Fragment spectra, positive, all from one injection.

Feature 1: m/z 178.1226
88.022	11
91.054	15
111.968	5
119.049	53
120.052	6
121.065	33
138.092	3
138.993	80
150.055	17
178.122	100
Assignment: Best ion formula, uncertain: C11H16NO+. RT = 4.0 min

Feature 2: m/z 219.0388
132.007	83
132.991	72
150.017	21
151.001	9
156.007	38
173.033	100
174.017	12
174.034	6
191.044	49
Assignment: Losses from the precursor: CO to 191.044, CH3NO to 174.017, CH2O2 to 173.033. RT = 4.1 min

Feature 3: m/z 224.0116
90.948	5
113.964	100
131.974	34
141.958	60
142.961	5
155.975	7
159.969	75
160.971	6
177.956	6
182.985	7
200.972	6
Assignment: Reads as inorganic or metal-containing ion. RT = 3.8 min

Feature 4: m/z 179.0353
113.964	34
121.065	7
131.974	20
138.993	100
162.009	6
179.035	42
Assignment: Likely iron adduct ion: FeC3H13N3O2+. RT = 4.1 min

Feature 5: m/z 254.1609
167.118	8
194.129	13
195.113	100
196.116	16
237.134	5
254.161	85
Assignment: Tentatively Verpacamide A, NC(N)=NCCCC1NC(=O)C2CCCN2C1=O or a related isomer (C11H19N5O2, [M+H]+). RT = 4.4 min.
Ranked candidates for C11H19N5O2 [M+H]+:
Verpacamide A, NC(N)=NCCCC1NC(=O)C2CCCN2C1=O 60%
not listed 40%
Peaks:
254.161 C11H20N5O2+ (precursor)
237.134 C11H17N4O2+ loss of NH3
195.113 C10H15N2O2+ loss of CH5N3
194.129 C10H16N3O+ loss of CH4N2O
167.118 C9H15N2O+ loss of C2H5N3O

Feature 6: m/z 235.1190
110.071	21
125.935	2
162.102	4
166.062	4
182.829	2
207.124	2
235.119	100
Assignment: [M+H]+ of C11H14N4O2; best candidate, uncertain: Cyclo(his-pro), O=C1C(Cc2cnc[nH]2)N=C(O)C2CCCN12. RT = 4.3 min.
Ranked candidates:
Cyclo(his-pro), O=C1C(Cc2cnc[nH]2)N=C(O)C2CCCN12 as [M+H]+ 55%
Pro-His, O=C(O)C(Cc1cnc[nH]1)NC(=O)C1CCCN1 as [M+H-H2O]+ 5%
not listed 40%
Peaks:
235.119 C11H15N4O2+ (precursor)
207.124 C10H15N4O+ loss of CO
166.062 C7H8N3O2+ loss of C4H7N
162.102 C9H12N3+ loss of C2H3NO2
110.071 C5H8N3+

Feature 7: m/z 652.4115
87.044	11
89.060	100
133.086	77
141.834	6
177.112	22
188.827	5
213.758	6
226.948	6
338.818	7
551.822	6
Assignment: [M+NH4]+ of C28H58O15, probably HO-PEG14-OH, OCCOCCOCCOCCOCCOCCOCCOCCOCCOCCOCCOCCOCCOCCO. Class: Organooxygen compounds. RT = 4.0 min.
Ranked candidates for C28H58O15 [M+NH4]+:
HO-PEG14-OH, OCCOCCOCCOCCOCCOCCOCCOCCOCCOCCOCCOCCOCCOCCO 84%
not listed 16%
Peaks:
177.112 C8H17O4+ (*CCOCCOCCOCCO)
133.086 C6H13O3+ (*CCOCCOCCO)
89.060 C4H9O2+ (*CCOCCO)
87.044 C4H7O2+

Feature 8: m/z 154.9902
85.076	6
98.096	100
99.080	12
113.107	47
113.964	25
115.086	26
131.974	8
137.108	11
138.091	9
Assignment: Reads as inorganic or metal-containing ion. A better scan would help confirm this. RT = 4.0 min

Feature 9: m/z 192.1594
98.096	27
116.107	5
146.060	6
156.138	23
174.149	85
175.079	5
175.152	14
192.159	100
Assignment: [M+H]+ of C9H21NO3, probably Triisopropanolamine, CC(O)CN(CC(C)O)CC(C)O. RT = 4.0 min.
Ranked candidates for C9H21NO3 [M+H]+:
Triisopropanolamine, CC(O)CN(CC(C)O)CC(C)O 84%
not listed 16%
Peaks:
192.159 C9H22NO3+ (precursor)
174.149 C9H20NO2+ loss of H2O
156.138 C9H18NO+ loss of 2 H2O
116.107 C6H14NO+ loss of C3H8O2
98.096 C6H12N+ loss of C3H10O3

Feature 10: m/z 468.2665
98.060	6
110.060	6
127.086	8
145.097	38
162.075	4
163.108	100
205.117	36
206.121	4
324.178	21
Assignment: [M+H]+ of C18H37N5O9, probably Tobramycin, NCC1OC(OC2C(N)CC(N)C(OC3OC(CO)C(O)C(N)C3O)C2O)C(N)CC1O. RT = 4.3 min.
Ranked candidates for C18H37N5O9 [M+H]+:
Tobramycin, NCC1OC(OC2C(N)CC(N)C(OC3OC(CO)C(O)C(N)C3O)C2O)C(N)CC1O 88%
not listed 12%
Peaks:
205.117 C8H17N2O4+
163.108 C6H15N2O3+ (*OC1OC(CN)C(O)CC1N)
145.097 C6H13N2O2+ (*C1OC(CN)C(O)CC1N)
127.086 C6H11N2O+
110.060 C6H8NO+
98.060 C5H8NO+

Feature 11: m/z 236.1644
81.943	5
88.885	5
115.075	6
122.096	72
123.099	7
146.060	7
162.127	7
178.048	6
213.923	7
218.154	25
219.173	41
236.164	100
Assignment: Likely formula C14H21NO2 ([M+H]+, ion C14H22NO2+). RT = 3.8 min.
Peaks:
236.164 C14H22NO2+ (precursor)
218.154 C14H20NO+ loss of H2O
162.127 C11H16N+ loss of C3H6O2
122.096 C8H12N+
115.075 C6H11O2+

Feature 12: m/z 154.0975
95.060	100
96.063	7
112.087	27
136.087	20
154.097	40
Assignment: [M+H]+ of C7H11N3O, probably N-Acetylhistamine, CC(=O)NCCc1c[nH]cn1. RT = 4.3 min.
Ranked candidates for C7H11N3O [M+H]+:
N-Acetylhistamine, CC(=O)NCCc1c[nH]cn1 88%
not listed 12%
Peaks:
154.097 C7H12N3O+ (precursor)
136.087 C7H10N3+ loss of H2O
112.087 C5H10N3+ loss of C2H2O
95.060 C5H7N2+ (*CCc1c[nH]cn1)

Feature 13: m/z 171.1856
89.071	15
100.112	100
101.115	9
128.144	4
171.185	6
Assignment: Likely formula C10H22N2 ([M+H]+, ion C10H23N2+). RT = 4.0 min.
Peaks:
171.185 C10H23N2+ (precursor)
128.144 C8H18N+ loss of C2H5N
100.112 C6H14N+ loss of C4H9N

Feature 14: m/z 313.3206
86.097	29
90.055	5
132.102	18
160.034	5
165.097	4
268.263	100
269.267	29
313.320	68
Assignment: Ion formula C19H41N2O+; adduct and structure open. A better scan would help confirm this. RT = 3.9 min.
Ranked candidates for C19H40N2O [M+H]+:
N-[2-(dimethylamino)ethyl]pentadecanamide, CCCCCCCCCCCCCCC(=O)NCCN(C)C 19%
N-[3-(dimethylamino)propyl]tetradecanamide, CCCCCCCCCCCCCC(=O)NCCCN(C)C 8%
N-[2-(dimethylamino)ethyl]-N-methyltetradecanamide, CCCCCCCCCCCCCC(=O)N(C)CCN(C)C 8%
N-[3-(dimethylamino)propyl]-2-hexyloctanamide, CCCCCCC(CCCCCC)C(=O)NCCCN(C)C 3%
not listed 62%
Peaks:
313.320 C19H41N2O+ (precursor)
268.263 C17H34NO+ loss of C2H7N
86.097 C5H12N+

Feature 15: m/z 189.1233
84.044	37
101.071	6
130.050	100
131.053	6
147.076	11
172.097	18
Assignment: Likely formula C8H16N2O3 ([M+H]+, ion C8H17N2O3+). RT = 3.9 min.
Ranked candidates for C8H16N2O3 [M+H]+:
propan-2-yl (2S)-2,5-diamino-5-oxopentanoate, CC(C)OC(=O)C(N)CCC(N)=O 17%
not listed 83%
Peaks:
172.097 C8H14NO3+ loss of NH3
147.076 C5H11N2O3+ loss of C3H6
130.050 C5H8NO3+ loss of C3H9N
101.071 C4H9N2O+ loss of C4H8O2
84.044 C4H6NO+

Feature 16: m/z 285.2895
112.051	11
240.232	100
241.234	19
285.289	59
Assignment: Likely N-[3-(Dimethylamino)propyl]dodecanamide, CCCCCCCCCCCC(=O)NCCCN(C)C or a close isomer (C17H36N2O, [M+H]+). RT = 3.9 min.
Ranked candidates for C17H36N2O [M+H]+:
N-[3-(Dimethylamino)propyl]dodecanamide, CCCCCCCCCCCC(=O)NCCCN(C)C 89%
not listed 11%
Peaks:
285.289 C17H37N2O+ (precursor)
240.232 C15H30NO+ loss of C2H7N

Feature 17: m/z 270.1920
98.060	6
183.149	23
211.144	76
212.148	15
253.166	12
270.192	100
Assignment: Tentatively cyclo(L-Leu-Arg), CC(C)CC1NC(=O)C(CCCNC(=N)N)NC1=O or a related isomer (C12H23N5O2, [M+H]+). RT = 4.3 min.
Ranked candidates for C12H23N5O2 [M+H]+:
cyclo(L-Leu-Arg), CC(C)CC1NC(=O)C(CCCNC(=N)N)NC1=O 36%
CCC(C)C1NC(=O)C(CCCNC(=N)N)NC1=O (in silico) 8%
not listed 56%
Peaks:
270.192 C12H24N5O2+ (precursor)
253.166 C12H21N4O2+ loss of NH3
211.144 C11H19N2O2+ loss of CH5N3
183.149 C10H19N2O+ loss of C2H5N3O
98.060 C5H8NO+

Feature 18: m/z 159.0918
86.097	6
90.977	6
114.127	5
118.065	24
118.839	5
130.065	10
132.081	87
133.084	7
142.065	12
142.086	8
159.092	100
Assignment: Likely formula C10H10N2 ([M+H]+, ion C10H11N2+). RT = 4.2 min.
Ranked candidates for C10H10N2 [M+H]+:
1,2,3,4-tetrahydropyrrolo[2,3-b]indole, c1ccc2c3c([nH]c2c1)NCC3 14%
not listed 86%
Peaks:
159.092 C10H11N2+ (precursor)
142.065 C10H8N+ loss of NH3
132.081 C9H10N+ loss of HCN
130.065 C9H8N+ loss of CH3N
118.065 C8H8N+ loss of C2H3N

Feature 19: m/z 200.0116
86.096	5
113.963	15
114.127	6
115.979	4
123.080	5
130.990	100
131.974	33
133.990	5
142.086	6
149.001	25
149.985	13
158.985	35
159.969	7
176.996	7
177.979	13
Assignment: Likely iron adduct ion: FeC5H10N3O2+. RT = 4.1 min

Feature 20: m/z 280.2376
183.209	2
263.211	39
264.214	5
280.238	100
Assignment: Best ion formula, uncertain: C16H30N3O+. RT = 3.9 min.
Peaks:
280.238 C16H30N3O+ (precursor)
263.211 C16H27N2O+ loss of NH3

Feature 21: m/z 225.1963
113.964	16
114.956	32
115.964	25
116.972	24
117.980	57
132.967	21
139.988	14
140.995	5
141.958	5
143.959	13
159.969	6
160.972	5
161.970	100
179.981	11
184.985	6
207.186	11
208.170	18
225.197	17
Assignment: Ion formula C13H25N2O+; adduct and structure open. This ion alone may not settle the call. Some main peaks are unassigned, so the spectrum may be mixed. RT = 4.2 min

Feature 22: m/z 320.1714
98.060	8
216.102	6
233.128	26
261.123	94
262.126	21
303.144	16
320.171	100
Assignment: Tentatively N=C(N)NCCCC1NC(=O)C(Cc2ccc(O)cc2)NC1=O or a related isomer (C15H21N5O3, [M+H]+). RT = 4.4 min.
Ranked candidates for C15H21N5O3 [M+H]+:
N=C(N)NCCCC1NC(=O)C(Cc2ccc(O)cc2)NC1=O 68%
not listed 32%
Peaks:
320.171 C15H22N5O3+ (precursor)
261.123 C14H17N2O3+ loss of CH5N3
233.128 C13H17N2O2+ loss of C2H5N3O
216.102 C13H14NO2+
98.060 C5H8NO+

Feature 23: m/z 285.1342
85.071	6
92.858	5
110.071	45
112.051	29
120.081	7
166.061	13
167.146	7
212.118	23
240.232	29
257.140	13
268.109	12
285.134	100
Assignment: Tentatively CYCLO(-HIS-PHE), O=C1NC(Cc2cnc[nH]2)C(=O)NC1Cc1ccccc1 or a related isomer (C15H16N4O2, [M+H]+). A better scan would help confirm this. RT = 4.1 min.
Ranked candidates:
CYCLO(-HIS-PHE), O=C1NC(Cc2cnc[nH]2)C(=O)NC1Cc1ccccc1 as [M+H]+ 57%
Phe-his, NC(Cc1ccccc1)C(=O)NC(Cc1cnc[nH]1)C(=O)O as [M+H-H2O]+ 6%
not listed 37%
Peaks:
285.134 C15H17N4O2+ (precursor)
268.109 C15H14N3O2+ loss of NH3
257.140 C14H17N4O+ loss of CO
212.118 C13H14N3+ loss of C2H3NO2
166.061 C7H8N3O2+
120.081 C8H10N+
112.051 C4H6N3O+
110.071 C5H8N3+

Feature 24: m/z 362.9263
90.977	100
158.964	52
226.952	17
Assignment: Reads as inorganic or metal-containing ion. RT = 4.5 min

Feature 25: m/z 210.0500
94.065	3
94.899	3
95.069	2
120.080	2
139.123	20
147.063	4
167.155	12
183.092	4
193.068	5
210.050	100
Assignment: No annotation. RT = 4.3 min

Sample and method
Organism: Homo sapiens
Instrument: Q Exactive
Preparation in this study: Methanol sputum extracts re-extracted with water/methanol 4:1, centrifuged; Vanquish UHPLC, Kinetex HILIC column, Q Exactive, positive mode, DDA MS/MS.
Study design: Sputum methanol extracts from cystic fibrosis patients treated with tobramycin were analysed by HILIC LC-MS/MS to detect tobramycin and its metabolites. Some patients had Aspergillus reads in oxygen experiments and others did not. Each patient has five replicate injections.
Extract: methanol, then water/methanol 4:1
Clinical group: cystic fibrosis
Material: sputum
Treatment: tobramycin
Method: HILIC positive DDA Q Exactive
Dataset: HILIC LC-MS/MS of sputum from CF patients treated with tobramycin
Keywords: Cystic fibrosis, HILIC, Sputum
MassIVE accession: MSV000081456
